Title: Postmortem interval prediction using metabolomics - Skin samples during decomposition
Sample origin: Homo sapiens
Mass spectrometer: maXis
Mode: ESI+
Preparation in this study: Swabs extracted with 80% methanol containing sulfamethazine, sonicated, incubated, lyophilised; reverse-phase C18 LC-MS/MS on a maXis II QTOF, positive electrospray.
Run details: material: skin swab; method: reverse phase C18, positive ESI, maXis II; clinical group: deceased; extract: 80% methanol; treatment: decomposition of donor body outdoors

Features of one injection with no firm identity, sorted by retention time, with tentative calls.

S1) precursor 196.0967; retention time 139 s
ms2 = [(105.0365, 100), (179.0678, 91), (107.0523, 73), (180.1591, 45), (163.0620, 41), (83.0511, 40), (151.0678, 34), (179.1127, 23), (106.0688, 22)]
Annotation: Best ion formula, uncertain: C10H14NO3+.

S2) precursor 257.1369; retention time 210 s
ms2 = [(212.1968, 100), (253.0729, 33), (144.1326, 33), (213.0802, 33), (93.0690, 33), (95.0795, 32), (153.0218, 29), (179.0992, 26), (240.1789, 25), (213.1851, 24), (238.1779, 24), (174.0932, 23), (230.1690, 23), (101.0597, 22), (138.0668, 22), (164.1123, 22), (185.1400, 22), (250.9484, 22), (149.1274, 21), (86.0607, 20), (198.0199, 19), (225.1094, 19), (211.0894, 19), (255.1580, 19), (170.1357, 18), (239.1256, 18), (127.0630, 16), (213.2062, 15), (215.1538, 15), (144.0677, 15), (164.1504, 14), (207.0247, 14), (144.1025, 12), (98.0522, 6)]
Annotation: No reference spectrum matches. No confident formula. Neutral losses: H2O to 239.1256. Fragments with one fitting formula: 149.1274 C6H17N2O2+, 86.0607 C4H8NO+.

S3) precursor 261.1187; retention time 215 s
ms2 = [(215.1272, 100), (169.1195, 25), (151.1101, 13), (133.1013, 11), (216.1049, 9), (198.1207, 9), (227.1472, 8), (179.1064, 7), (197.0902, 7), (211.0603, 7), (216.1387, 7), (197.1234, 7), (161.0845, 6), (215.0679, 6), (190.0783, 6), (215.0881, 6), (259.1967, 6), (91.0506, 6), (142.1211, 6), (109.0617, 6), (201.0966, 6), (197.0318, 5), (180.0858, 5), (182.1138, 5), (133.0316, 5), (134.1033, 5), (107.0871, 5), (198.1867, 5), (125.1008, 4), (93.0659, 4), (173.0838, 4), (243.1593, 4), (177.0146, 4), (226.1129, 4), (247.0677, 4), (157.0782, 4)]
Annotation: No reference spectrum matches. Candidate ion formulas, none certain: C9H17N4O5+ 0.11.

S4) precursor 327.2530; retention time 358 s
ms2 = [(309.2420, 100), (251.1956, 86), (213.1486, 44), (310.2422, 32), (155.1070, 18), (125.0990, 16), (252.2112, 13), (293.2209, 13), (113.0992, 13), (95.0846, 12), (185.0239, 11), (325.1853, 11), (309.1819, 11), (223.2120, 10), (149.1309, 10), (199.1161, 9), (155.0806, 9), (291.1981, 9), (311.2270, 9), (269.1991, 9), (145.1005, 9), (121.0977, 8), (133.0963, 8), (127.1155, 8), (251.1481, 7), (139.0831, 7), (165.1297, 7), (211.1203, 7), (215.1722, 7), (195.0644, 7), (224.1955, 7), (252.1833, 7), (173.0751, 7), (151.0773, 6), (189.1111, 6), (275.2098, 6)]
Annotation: Best ion formula, uncertain: C19H35O4+.

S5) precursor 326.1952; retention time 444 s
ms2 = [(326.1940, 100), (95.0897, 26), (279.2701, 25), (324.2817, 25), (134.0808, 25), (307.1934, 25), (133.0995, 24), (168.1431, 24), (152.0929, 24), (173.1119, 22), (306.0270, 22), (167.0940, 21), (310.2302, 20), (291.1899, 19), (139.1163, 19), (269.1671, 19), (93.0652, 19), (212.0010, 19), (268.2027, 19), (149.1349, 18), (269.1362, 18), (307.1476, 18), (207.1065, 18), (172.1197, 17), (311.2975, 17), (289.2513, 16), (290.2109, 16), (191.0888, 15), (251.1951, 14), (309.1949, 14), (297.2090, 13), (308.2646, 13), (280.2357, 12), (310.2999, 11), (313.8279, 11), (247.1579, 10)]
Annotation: Best ion formula, uncertain: C17H28NO5+. The call may need more than this one scan.
